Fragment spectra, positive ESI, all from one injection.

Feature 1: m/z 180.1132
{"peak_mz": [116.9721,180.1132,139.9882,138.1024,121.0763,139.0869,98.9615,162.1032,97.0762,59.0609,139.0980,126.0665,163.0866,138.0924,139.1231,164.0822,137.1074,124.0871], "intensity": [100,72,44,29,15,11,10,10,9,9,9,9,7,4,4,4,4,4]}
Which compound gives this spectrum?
Ion C9H14N3O+, likely [M+H]+ of C9H13N3O; structure open. RT 7.7 min.

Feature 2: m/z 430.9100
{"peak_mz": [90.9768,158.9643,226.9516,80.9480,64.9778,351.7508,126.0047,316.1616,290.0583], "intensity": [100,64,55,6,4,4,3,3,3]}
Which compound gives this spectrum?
Reads as inorganic or metal-containing ion. RT 7.7 min.

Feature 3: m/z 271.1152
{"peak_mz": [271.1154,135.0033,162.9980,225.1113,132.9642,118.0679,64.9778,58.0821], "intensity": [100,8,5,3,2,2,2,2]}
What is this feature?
Reads as inorganic or metal-containing ion. A better scan would help confirm this. RT 7.7 min.

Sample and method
Source given for the study: environmental samples
MS platform: Q Exactive
Preparation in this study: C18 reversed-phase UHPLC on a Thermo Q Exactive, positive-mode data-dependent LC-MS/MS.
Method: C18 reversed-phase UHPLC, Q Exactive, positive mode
Dataset: EMP 500 Metabolomics
